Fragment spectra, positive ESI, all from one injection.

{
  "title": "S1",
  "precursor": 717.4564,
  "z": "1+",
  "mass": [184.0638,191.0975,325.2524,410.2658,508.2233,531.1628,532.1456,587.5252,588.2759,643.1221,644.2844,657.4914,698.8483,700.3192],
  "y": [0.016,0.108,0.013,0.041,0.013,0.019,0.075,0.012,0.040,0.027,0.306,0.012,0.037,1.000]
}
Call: Best ion formula, uncertain: C42H61N4O6+. A better scan would help confirm this. Some main peaks are unassigned, so the spectrum may be mixed. RT = 10.5 min

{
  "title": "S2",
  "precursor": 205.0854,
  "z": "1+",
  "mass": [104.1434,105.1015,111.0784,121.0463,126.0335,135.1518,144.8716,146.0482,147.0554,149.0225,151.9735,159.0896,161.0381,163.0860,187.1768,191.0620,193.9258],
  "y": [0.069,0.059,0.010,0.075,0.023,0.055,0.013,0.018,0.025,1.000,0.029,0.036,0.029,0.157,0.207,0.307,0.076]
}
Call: Best ion formula, uncertain: C12H13O3+. RT = 10.1 min

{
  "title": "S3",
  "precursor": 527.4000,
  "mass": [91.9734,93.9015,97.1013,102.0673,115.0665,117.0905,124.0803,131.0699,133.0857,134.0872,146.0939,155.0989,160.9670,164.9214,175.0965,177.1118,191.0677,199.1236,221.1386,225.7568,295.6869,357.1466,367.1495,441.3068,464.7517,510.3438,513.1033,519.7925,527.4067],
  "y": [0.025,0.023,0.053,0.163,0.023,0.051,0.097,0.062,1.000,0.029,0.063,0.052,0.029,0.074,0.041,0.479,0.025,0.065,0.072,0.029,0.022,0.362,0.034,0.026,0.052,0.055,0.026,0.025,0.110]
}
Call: Low-mass fragments fit 133.0857 C6H13O3+, 131.0699 C6H11O3+, 97.1013 C7H13+. Commonly read as 133.0857 (polyethylene glycol unit), though other structures fit. RT = 10.9 min

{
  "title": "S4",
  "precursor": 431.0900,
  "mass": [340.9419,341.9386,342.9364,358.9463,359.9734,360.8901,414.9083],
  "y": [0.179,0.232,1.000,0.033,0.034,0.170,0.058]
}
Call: Likely inorganic or metal-containing ion. RT = 10.2 min

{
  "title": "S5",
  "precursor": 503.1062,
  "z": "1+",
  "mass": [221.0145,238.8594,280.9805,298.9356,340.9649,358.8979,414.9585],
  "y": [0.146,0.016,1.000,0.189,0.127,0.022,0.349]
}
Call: Best ion formula, uncertain: C19H22Cl2N8NaO3+. A better scan would help confirm this. RT = 11.1 min

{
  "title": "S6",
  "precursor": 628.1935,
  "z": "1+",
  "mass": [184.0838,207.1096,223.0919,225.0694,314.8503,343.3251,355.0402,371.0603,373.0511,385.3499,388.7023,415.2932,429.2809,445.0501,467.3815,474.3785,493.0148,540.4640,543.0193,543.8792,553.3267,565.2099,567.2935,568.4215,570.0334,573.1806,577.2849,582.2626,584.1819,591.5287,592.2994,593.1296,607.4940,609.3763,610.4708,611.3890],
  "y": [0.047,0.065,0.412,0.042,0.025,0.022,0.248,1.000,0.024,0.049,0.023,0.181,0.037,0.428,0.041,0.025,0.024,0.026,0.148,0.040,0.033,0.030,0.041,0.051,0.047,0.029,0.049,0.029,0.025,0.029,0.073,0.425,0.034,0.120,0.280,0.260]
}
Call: Likely siloxane background ion. A better scan would help confirm this. RT = 10.2 min

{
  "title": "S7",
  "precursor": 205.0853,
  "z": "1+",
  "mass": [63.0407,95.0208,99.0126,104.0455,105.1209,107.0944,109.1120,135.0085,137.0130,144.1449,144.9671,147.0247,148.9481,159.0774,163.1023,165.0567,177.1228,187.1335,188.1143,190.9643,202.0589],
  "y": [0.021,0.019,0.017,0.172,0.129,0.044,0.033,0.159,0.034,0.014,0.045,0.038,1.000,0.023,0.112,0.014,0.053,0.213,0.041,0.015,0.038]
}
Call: Best ion formula, uncertain: C12H13O3+. A better scan would help confirm this. Some main peaks are unassigned, so the spectrum may be mixed. RT = 10.9 min

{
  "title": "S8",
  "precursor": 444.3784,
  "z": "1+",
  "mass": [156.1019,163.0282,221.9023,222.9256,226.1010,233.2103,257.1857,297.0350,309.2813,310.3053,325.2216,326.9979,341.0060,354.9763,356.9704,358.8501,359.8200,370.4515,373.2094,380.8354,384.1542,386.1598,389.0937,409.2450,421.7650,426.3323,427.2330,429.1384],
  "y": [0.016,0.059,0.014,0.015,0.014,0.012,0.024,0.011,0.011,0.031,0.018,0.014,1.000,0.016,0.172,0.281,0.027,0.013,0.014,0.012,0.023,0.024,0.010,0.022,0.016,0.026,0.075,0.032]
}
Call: Likely siloxane background ion. A better scan would help confirm this. RT = 10.2 min

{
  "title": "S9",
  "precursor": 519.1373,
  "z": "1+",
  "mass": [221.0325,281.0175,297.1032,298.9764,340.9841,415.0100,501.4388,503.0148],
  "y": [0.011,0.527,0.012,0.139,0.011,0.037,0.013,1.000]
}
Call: Likely siloxane background ion. A better scan would help confirm this. RT = 11.1 min

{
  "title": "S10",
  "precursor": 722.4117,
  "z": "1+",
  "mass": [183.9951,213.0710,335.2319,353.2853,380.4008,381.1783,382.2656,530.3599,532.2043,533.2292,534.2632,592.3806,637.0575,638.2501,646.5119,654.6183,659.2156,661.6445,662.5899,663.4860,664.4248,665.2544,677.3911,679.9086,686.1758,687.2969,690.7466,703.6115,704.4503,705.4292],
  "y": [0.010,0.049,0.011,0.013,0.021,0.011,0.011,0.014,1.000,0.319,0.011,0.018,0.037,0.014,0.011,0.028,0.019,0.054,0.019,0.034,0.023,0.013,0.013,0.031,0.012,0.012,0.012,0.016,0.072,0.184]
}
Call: Best ion formula, uncertain: C42H57N3NaO6+. A better scan would help confirm this. RT = 10.6 min

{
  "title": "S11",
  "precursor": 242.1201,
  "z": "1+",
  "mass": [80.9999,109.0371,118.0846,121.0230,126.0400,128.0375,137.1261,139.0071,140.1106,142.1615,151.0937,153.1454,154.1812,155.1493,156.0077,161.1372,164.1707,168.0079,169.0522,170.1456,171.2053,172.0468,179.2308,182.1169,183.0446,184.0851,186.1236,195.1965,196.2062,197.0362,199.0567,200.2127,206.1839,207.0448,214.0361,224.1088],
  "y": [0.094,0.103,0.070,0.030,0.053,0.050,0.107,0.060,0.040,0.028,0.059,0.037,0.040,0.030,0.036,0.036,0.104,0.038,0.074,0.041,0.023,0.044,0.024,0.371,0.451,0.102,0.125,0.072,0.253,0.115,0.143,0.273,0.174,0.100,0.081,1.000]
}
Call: Best ion formula, uncertain: C12H20NO2S+. Some main peaks are unassigned, so the spectrum may be mixed. RT = 10.5 min

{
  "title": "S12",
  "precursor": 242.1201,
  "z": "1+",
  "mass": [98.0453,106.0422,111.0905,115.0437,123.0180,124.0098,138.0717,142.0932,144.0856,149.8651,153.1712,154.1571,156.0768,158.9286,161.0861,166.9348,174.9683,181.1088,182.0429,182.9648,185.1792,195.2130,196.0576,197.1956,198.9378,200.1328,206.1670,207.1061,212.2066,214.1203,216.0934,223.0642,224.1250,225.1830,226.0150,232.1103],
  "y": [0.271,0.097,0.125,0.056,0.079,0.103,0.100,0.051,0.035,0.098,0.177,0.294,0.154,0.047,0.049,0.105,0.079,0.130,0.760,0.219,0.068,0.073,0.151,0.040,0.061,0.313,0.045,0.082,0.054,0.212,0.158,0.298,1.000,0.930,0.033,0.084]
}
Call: Best ion formula, uncertain: C12H20NO2S+. A better scan would help confirm this. Some main peaks are unassigned, so the spectrum may be mixed. RT = 10.9 min

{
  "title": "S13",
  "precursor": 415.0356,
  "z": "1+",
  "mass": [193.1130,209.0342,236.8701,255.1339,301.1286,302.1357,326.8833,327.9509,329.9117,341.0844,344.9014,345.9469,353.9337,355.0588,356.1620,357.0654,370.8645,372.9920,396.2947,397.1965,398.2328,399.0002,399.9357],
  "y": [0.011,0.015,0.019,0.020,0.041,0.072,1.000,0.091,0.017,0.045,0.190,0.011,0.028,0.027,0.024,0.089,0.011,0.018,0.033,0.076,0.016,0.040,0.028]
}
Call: Likely inorganic or metal-containing ion. A better scan would help confirm this. RT = 11.2 min

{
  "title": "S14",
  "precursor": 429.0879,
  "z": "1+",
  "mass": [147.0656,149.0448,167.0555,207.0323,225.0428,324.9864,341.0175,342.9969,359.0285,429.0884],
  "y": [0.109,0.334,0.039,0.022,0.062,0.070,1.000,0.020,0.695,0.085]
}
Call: Likely siloxane background ion. RT = 10.1 min

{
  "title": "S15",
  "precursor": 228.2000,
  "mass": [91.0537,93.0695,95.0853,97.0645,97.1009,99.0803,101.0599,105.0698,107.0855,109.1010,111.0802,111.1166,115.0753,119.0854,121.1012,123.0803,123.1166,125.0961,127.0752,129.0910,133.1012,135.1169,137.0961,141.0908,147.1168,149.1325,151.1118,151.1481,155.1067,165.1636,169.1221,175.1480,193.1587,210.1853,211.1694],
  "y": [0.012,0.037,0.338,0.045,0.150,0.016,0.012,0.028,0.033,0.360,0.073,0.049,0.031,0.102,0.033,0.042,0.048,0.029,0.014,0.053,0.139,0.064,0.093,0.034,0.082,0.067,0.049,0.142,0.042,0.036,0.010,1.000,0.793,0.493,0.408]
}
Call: Unassigned. RT = 10.2 min

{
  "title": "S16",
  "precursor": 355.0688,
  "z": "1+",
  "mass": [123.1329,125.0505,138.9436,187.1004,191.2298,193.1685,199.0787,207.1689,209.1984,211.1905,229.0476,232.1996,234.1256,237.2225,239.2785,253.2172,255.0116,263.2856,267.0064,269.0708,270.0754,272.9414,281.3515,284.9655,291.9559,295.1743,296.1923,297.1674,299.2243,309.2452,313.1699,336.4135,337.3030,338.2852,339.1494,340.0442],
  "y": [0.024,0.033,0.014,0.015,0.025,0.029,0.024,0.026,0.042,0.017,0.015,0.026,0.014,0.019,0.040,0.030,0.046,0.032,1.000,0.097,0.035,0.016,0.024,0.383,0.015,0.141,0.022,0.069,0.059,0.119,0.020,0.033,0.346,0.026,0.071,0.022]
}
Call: Likely siloxane background ion. A better scan would help confirm this. RT = 11.0 min

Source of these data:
Species: Homo sapiens
Instrument: LTQ Velos ETD
Sample: clinical group: undiagnosed disease network participant (proband or relative); method: LC-MS/MS lipidomics, positive mode; material: blood plasma
Study: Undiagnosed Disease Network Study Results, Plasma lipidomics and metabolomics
